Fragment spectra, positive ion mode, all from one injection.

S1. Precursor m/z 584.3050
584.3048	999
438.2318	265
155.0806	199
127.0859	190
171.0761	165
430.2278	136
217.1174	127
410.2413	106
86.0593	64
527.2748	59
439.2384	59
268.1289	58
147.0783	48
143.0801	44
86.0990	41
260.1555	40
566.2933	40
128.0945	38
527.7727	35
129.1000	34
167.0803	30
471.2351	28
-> C25H42N7O9+; most likely C25H41N7O9 as [M+H]+. No structure assigned. This scan alone may not settle the call. Estimated probability 0.75. It comes off at 82 s.
Peaks: 86.0593 C4H8NO+ | 127.0859 C6H11N2O+ | 143.0801 C6H11N2O2+ | 147.0783 C8H9N3+• | 155.0806 C7H11N2O2+ | 167.0803 C8H11N2O2+ | 171.0761 C7H11N2O3+ | 260.1555 C20H20+• | 430.2278 C18H32N5O7+ | 439.2384 C17H35N4O9+ | 566.2933 C25H40N7O8+ (H2O lost) | 584.3048 C25H42N7O9+ precursor

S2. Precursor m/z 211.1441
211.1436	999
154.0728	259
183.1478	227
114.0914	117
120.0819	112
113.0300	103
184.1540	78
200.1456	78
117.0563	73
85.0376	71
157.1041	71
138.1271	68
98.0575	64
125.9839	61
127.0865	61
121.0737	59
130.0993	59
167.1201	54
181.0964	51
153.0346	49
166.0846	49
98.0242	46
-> Likely Cyclo(proline-leucine), CC(C)CC1NC(=O)C2CCCN2C1=O or a close isomer (C11H18N2O2, [M+H]+). Estimated probability 0.90. It comes off at 71 s.
Chance of each structure for C11H18N2O2 [M+H]+: Cyclo(proline-leucine), CC(C)CC1NC(=O)C2CCCN2C1=O (0.28) | something else (0.72)
Peaks: 98.0242 C4H4NO2+ | 114.0914 C6H12NO+ (C5H7NO lost) | 117.0563 C8H7N+• | 127.0865 C6H11N2O+ (C5H8O lost) | 138.1271 C9H16N+ (C2H3NO2 lost) | 154.0728 C7H10N2O2+• | 166.0846 C9H12NO2+ (C2H7N lost) | 181.0964 C9H13N2O2+ (C2H6 lost) | 183.1478 C10H19N2O+ (CO lost) | 211.1436 C11H19N2O2+ precursor

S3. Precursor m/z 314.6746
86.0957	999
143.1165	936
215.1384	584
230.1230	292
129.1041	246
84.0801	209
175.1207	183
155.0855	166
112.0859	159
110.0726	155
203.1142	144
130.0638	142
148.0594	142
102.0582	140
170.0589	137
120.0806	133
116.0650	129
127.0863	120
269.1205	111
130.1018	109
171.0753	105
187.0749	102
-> Fragments with one fitting formula: 86.0957 C5H12N+, 84.0801 C5H10N+. Often a marker: 86.0957 (leucine or isoleucine immonium), 84.0801 (lysine or pipecolate immonium); isomers are possible. It comes off at 66 s.

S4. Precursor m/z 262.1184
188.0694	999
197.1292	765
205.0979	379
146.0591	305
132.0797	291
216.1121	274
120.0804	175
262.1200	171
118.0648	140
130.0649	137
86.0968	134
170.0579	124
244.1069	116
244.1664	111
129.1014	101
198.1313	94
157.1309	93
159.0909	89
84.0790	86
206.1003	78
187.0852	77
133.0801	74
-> Tentatively Glycyl-tryptophan, NCC(=O)NC(Cc1c[nH]c2ccccc12)C(=O)O or a related isomer (C13H15N3O3, [M+H]+). Estimated probability 0.65. It comes off at 79 s.
Chance of each structure for C13H15N3O3 [M+H]+: Glycyl-tryptophan, NCC(=O)NC(Cc1c[nH]c2ccccc12)C(=O)O (0.65) | something else (0.35)
Peaks: 86.0968 C5H12N+ | 118.0648 C8H8N+ | 130.0649 C9H8N+ | 132.0797 C9H10N+ | 146.0591 C9H8NO+ | 159.0909 C10H11N2+ | 187.0852 C11H11N2O+ (C2H5NO2 lost) | 188.0694 C11H10NO2+ (C2H6N2O lost) | 216.1121 C12H14N3O+ (CH2O2 lost) | 244.1069 C13H14N3O2+ (H2O lost) | 262.1200 C13H16N3O3+ precursor

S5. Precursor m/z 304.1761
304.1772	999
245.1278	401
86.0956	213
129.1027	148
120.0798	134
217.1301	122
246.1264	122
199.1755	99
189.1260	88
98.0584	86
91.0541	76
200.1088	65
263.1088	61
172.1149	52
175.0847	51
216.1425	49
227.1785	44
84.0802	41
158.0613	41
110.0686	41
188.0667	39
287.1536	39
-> C15H22N5O2+; most likely C15H21N5O2 as [M+H]+. No structure assigned. Estimated probability 0.74. It comes off at 67 s.
Chance of each structure for C15H21N5O2 [M+H]+: N=C(N)NCCCC1NC(=O)C(Cc2ccccc2)NC1=O (0.41) | something else (0.59)
Peaks: 84.0802 C5H10N+ | 86.0956 C5H12N+ | 91.0541 C7H7+ | 217.1301 C11H15N5+• | 245.1278 C14H17N2O2+ (CH5N3 lost) | 304.1772 C15H22N5O2+ precursor

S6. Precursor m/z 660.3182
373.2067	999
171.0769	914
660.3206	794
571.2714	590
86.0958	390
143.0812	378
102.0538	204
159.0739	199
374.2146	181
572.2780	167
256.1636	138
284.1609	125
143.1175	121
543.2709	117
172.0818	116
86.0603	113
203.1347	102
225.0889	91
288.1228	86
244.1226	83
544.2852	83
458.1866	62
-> Ion formula probably C27H46N7O12+. Estimated probability 0.52. It comes off at 76 s.
Peaks: 86.0603 C4H8NO+ | 86.0958 C5H12N+ | 102.0538 C4H8NO2+ | 143.0812 C6H11N2O2+ | 143.1175 C7H15N2O+ | 171.0769 C7H11N2O3+ | 244.1226 C5H18N5O6+ | 256.1636 C12H22N3O3+ | 458.1866 C18H28N5O9+ | 571.2714 C24H39N6O10+ (C3H7NO2 lost) | 660.3206 C27H46N7O12+ precursor

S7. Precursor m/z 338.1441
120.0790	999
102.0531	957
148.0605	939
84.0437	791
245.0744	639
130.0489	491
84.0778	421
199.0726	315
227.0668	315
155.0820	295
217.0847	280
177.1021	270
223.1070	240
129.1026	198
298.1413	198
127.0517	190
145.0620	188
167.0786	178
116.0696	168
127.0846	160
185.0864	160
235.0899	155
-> Fragments with one fitting formula: 130.0489 C5H8NO3+, 116.0696 C5H10NO2+, 84.0437 C4H6NO+. Often a marker: 84.0437 (glutamate or glutamine fragment); isomers are possible. It comes off at 66 s.

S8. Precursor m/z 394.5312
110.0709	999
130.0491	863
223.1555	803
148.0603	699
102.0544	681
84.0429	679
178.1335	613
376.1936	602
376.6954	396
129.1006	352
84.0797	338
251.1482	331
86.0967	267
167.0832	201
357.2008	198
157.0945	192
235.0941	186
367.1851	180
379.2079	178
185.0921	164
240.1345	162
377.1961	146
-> Fragments with one fitting formula: 130.0491 C5H8NO3+, 102.0544 C4H8NO2+, 86.0967 C5H12N+, 84.0797 C5H10N+. Often a marker: 86.0967 (leucine or isoleucine immonium), 84.0797 (lysine or pipecolate immonium); isomers are possible. It comes off at 72 s.

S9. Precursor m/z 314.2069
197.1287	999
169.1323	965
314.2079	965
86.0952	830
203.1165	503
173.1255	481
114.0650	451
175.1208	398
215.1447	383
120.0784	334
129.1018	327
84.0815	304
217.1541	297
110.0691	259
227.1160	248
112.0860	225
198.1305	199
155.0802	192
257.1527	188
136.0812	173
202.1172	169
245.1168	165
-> Ion formula probably C15H28N3O4+. Estimated probability 0.60. It comes off at 72 s.
Peaks: 84.0815 C5H10N+ | 86.0952 C5H12N+ | 112.0860 C5H10N3+ | 114.0650 C4H8N3O+ | 155.0802 C7H11N2O2+ | 169.1323 C9H17N2O+ | 197.1287 C10H17N2O2+ | 202.1172 C8H16N3O3+ | 203.1165 C12H15N2O+ | 217.1541 C10H21N2O3+ (C5H7NO lost) | 227.1160 C11H17NO4+• | 314.2079 C15H28N3O4+ precursor

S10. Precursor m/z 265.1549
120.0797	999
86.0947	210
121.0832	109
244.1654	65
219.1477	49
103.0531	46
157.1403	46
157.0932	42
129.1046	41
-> C14H21N2O3+; most likely C14H20N2O3 as [M+H]+. No structure assigned. This scan alone may not settle the call. Estimated probability 0.88. It comes off at 77 s.
Chance of each structure for C14H20N2O3 [M+H]+: Phenylalanylvaline, CC(C)C(NC(=O)C(N)Cc1ccccc1)C(=O)O (0.13) | something else (0.87)
Peaks: 103.0531 C8H7+ | 219.1477 C13H19N2O+ (CH2O2 lost)

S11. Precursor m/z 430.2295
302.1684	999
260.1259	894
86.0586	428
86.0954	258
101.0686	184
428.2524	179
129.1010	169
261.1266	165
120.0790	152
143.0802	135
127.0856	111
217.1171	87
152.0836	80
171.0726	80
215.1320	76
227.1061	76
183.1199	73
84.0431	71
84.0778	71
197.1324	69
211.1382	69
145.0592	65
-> C18H32N5O7+; most likely C18H31N5O7 as [M+H]+. No structure assigned. This scan alone may not settle the call. Estimated probability 0.91. It comes off at 79 s.
Chance of each structure for C18H31N5O7 [M+H]+: CC(C)CC(NC(=O)CN)C(=O)N1CC(O)CC1C(=O)NCC(=O)NC(C)C(=O)O (in silico) (0.08) | CCC(C)C(NC(=O)CN)C(=O)N1CC(O)CC1C(=O)NCC(=O)NC(C)C(=O)O (in silico) (0.03) | something else (0.89)
Peaks: 84.0431 C4H6NO+ | 86.0954 C5H12N+ | 127.0856 C6H11N2O+ | 143.0802 C6H11N2O2+ | 145.0592 C5H9N2O3+ | 197.1324 C15H17+ | 211.1382 C6H19N4O4+ | 217.1171 C9H17N2O4+ | 227.1061 C15H15O2+ | 260.1259 C15H18NO3+ | 302.1684 C13H24N3O5+

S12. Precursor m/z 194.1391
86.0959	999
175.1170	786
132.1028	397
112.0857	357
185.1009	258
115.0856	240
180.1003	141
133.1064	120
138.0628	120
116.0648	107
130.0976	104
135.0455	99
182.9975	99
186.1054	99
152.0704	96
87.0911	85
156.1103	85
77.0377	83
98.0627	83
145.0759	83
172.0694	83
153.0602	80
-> Ion formula probably C8H20NO4+. This scan alone may not settle the call. Some main peaks are unassigned, so the spectrum may be mixed. It comes off at 73 s.

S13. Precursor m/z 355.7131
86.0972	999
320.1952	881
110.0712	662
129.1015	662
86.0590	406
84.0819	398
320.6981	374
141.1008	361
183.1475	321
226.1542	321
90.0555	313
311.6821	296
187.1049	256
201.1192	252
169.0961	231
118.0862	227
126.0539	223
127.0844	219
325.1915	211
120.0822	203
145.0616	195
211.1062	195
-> Fragments with one fitting formula: 118.0862 C5H12NO2+, 90.0555 C3H8NO2+, 86.0972 C5H12N+, 86.0590 C4H8NO+. Often a marker: 86.0972 (leucine or isoleucine immonium); isomers are possible. It comes off at 78 s.

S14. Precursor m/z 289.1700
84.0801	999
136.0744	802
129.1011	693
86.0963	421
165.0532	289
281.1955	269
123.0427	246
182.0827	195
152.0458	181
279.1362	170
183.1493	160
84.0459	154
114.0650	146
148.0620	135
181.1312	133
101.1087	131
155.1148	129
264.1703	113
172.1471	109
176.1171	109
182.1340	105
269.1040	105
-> Fragments with one fitting formula: 114.0650 C4H8N3O+, 86.0963 C5H12N+, 84.0801 C5H10N+. Often a marker: 86.0963 (leucine or isoleucine immonium), 84.0801 (lysine or pipecolate immonium); isomers are possible. It comes off at 85 s.

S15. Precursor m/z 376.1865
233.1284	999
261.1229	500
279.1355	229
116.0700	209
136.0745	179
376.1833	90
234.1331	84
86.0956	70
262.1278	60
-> Likely Pro-Tyr-Pro, O=C(NC(Cc1ccc(O)cc1)C(=O)N1CCCC1C(=O)O)C1CCCN1 or a close isomer (C19H25N3O5, [M+H]+). Estimated probability 0.74. It comes off at 67 s.
Chance of each structure for C19H25N3O5 [M+H]+: Pro-Tyr-Pro, O=C(NC(Cc1ccc(O)cc1)C(=O)N1CCCC1C(=O)O)C1CCCN1 (0.74) | something else (0.26)
Peaks: 86.0956 C5H12N+ | 116.0700 C5H10NO2+ | 136.0745 C8H10NO+ | 233.1284 C13H17N2O2+ | 261.1229 C14H17N2O3+ | 279.1355 C17H17N3O+• | 376.1833 C19H26N3O5+ precursor

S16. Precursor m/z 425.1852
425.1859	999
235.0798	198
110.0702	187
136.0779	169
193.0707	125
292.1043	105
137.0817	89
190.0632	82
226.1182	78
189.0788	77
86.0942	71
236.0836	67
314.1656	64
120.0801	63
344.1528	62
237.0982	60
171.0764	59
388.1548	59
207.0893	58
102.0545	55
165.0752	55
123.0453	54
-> Fragments with one fitting formula: 102.0545 C4H8NO2+. It comes off at 80 s.

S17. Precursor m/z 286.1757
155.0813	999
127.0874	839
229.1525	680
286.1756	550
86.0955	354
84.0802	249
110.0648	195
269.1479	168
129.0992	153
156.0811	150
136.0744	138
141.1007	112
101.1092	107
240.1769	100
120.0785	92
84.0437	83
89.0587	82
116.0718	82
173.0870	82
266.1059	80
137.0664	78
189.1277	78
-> C13H24N3O4+; most likely C13H23N3O4 as [M+H]+. No structure assigned. Estimated probability 0.81. It comes off at 71 s.
Chance of each structure for C13H23N3O4 [M+H]+: Gly-Pro-Leu, CC(C)CC(NC(=O)C1CCCN1C(=O)CN)C(=O)O (0.14) | Gly-Pro-Ile, CCC(C)C(NC(=O)C1CCCN1C(=O)CN)C(=O)O (0.09) | something else (0.77)
Peaks: 84.0437 C4H6NO+ | 84.0802 C5H10N+ | 86.0955 C5H12N+ | 89.0587 C4H9O2+ | 136.0744 C8H10NO+ | 141.1007 C7H13N2O+ | 155.0813 C7H11N2O2+ | 156.0811 C11H10N+ | 229.1525 C11H21N2O3+ (C2H3NO lost) | 269.1479 C13H21N2O4+ (NH3 lost) | 286.1756 C13H24N3O4+ precursor

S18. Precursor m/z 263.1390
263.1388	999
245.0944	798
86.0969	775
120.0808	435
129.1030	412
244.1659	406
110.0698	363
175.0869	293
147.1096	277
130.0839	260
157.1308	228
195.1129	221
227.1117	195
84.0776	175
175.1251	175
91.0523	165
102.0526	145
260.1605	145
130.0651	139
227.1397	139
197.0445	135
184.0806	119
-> Ion formula probably C14H19N2O3+. This scan alone may not settle the call. It comes off at 68 s.

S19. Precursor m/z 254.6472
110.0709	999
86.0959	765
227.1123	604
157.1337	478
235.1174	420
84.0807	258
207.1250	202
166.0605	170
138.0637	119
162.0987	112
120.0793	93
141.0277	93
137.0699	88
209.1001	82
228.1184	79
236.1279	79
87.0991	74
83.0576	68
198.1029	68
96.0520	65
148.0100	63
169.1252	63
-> Not annotated. It comes off at 74 s.

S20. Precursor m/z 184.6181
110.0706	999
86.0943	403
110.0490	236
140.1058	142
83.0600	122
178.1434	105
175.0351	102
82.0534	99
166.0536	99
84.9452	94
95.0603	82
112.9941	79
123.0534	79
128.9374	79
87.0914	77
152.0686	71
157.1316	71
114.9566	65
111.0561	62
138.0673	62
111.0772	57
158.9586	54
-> No confident match or formula. It comes off at 69 s.

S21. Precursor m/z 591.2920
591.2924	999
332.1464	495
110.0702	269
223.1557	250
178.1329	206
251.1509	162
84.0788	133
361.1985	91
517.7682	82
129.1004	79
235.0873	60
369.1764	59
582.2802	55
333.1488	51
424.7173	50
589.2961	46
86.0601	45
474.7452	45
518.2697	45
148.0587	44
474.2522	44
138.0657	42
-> Fragments with one fitting formula: 86.0601 C4H8NO+. It comes off at 75 s.

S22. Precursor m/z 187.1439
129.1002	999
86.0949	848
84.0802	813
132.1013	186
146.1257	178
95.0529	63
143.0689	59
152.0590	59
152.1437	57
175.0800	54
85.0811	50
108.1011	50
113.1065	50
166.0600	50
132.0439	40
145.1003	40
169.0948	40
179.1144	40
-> C9H19N2O2+; most likely C9H18N2O2 as [M+H]+. No structure assigned. This scan alone may not settle the call. Estimated probability 0.76. It comes off at 74 s.
Peaks: 84.0802 C5H10N+ | 86.0949 C5H12N+ | 113.1065 C6H13N2+ (C3H6O2 lost) | 132.1013 C6H14NO2+ (C3H5N lost)

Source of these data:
Organism listed for the study: Homo sapiens
Mass spectrometer: maXis
Preparation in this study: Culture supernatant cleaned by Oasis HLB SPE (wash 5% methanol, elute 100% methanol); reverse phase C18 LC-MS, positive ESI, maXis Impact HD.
Extract: SPE, 100% methanol elution
Method: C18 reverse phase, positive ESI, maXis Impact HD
Material: culture supernatant
Medium: reinforced clostridial medium
Strain: Staphylococcus epidermidis NIHLM018
Setting: aerobic
Study: HMP cultures full set
